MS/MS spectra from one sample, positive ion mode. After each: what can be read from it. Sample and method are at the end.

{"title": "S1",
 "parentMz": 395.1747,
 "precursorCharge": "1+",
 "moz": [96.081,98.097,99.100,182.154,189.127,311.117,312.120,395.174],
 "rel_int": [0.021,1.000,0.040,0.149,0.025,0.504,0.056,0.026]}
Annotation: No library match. No formula scored well. By mass alone: 98.097 C6H12N+. Retention time: 3.2 min.

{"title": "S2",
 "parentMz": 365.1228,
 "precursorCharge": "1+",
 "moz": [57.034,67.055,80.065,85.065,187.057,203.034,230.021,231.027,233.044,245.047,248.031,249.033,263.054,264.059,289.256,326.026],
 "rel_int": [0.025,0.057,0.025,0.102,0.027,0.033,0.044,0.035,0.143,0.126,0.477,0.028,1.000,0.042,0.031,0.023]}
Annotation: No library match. No formula scored well. By mass alone: 85.065 C5H9O+, 67.055 C5H7+. Retention time: 3.3 min.

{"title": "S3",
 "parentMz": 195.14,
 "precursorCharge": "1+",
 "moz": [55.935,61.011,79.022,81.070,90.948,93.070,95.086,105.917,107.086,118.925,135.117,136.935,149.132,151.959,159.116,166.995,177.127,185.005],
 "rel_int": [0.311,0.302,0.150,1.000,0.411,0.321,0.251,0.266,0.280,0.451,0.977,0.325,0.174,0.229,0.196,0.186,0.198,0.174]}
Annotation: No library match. No formula scored well. By mass alone: 107.086 C8H11+, 95.086 C7H11+, 93.070 C7H9+, 81.070 C6H9+. Retention time: 3.2 min.

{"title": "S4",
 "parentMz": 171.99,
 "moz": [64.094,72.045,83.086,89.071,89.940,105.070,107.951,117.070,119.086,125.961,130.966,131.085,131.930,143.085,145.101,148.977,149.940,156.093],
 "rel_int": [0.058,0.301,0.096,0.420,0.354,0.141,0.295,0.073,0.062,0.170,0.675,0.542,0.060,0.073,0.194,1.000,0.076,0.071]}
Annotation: Reads as inorganic or metal-containing ion. Confidence 0.80. Retention time: 3.2 min.

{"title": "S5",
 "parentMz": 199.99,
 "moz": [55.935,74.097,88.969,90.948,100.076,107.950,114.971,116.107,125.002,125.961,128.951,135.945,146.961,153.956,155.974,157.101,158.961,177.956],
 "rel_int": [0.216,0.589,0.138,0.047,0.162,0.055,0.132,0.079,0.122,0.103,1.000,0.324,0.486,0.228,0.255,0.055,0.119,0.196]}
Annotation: Likely iron adduct ion: FeC4H13O3Cl+. Confidence 0.94. Retention time: 3.3 min.

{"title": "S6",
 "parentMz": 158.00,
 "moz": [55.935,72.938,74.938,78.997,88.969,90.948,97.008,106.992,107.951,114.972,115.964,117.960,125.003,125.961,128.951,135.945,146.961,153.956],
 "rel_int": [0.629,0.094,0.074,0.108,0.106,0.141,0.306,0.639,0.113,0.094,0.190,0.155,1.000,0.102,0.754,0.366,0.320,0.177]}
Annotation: Reads as inorganic or metal-containing ion. Confidence 0.80. Retention time: 3.2 min.

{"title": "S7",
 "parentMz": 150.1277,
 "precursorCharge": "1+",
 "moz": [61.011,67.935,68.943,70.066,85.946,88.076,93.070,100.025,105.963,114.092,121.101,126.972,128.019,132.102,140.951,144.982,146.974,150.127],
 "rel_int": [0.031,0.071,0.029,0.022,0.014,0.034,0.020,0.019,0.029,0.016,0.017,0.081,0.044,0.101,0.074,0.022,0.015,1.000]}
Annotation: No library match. No formula scored well. By mass alone: 93.070 C7H9+, 70.066 C4H8N+. Retention time: 3.2 min.

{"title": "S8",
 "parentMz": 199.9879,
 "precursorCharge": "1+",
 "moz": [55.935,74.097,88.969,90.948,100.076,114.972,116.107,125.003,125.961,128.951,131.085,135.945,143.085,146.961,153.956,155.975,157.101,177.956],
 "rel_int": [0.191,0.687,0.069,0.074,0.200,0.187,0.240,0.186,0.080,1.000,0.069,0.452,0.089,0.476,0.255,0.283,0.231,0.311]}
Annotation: Likely iron adduct ion: FeC5H8N2O3+. Confidence 0.96. Retention time: 3.4 min.

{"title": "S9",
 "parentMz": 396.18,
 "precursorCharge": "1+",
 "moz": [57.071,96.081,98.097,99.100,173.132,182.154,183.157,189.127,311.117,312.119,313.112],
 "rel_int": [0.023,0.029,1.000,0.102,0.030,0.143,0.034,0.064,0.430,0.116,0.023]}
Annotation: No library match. No formula scored well. By mass alone: 98.097 C6H12N+. Retention time: 3.3 min.

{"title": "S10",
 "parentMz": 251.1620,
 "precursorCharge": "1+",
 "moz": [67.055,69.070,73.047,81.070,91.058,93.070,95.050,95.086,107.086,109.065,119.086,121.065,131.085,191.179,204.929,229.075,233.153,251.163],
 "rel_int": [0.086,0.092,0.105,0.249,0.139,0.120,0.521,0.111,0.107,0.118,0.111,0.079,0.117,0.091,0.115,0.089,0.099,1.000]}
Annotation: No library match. No formula scored well. By mass alone: 95.086 C7H11+, 81.070 C6H9+, 69.070 C5H9+, 67.055 C5H7+. Retention time: 3.4 min.

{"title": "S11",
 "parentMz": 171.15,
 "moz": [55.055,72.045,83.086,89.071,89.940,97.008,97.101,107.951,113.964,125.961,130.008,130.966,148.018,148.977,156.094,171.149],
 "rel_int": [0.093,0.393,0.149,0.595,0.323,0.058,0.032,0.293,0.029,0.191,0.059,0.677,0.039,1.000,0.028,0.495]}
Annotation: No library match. No formula scored well. By mass alone: 89.071 C3H9N2O+, 83.086 C6H11+, 72.045 C3H6NO+. Retention time: 3.4 min.

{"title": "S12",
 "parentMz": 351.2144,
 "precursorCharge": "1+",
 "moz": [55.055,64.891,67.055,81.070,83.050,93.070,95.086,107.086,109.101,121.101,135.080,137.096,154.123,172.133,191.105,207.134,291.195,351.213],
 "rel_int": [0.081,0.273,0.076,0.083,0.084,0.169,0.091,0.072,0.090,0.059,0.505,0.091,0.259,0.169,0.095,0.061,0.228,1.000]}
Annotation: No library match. No formula scored well. By mass alone: 154.123 C9H16NO+, 137.096 C9H13O+, 109.101 C8H13+, 107.086 C8H11+, 95.086 C7H11+, 93.070 C7H9+, 83.050 C5H7O+, 81.070 C6H9+, 67.055 C5H7+, 55.055 C4H7+. Retention time: 3.4 min.

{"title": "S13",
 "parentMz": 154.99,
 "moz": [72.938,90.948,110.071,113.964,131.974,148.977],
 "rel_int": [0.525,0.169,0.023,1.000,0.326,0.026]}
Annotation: Reads as inorganic or metal-containing ion. Confidence 0.80. Retention time: 3.3 min.

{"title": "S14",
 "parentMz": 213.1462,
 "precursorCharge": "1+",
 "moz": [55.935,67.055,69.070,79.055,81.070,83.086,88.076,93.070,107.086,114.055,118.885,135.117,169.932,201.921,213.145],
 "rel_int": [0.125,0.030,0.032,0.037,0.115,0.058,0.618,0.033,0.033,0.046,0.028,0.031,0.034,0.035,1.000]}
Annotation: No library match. No formula scored well. Retention time: 3.4 min.

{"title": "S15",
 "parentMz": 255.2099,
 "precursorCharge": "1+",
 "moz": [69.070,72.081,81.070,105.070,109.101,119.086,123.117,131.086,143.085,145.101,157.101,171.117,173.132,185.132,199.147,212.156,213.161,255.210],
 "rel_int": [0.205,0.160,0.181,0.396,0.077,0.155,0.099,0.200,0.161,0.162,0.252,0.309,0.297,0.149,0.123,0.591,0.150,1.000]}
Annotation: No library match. No formula scored well. By mass alone: 173.132 C13H17+, 171.117 C13H15+, 157.101 C12H13+, 145.101 C11H13+, 143.085 C11H11+, 131.086 C10H11+, 123.117 C9H15+, 119.086 C9H11+, 109.101 C8H13+, 105.070 C8H9+, 81.070 C6H9+, 69.070 C5H9+. Retention time: 3.2 min.

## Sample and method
Organism or sample type: Euphorbiaceae
Acquired on: Q-Exactive Plus
Preparation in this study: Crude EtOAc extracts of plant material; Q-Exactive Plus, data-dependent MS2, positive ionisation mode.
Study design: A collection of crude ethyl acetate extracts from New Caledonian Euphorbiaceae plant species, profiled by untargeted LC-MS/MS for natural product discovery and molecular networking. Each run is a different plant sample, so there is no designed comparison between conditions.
Sample metadata: method: Q-Exactive Plus, ddMS2, positive mode; extract: ethyl acetate; material: plant crude extract; setting: New Caledonia
Study: New Caledonian Euphorbiaceae part1
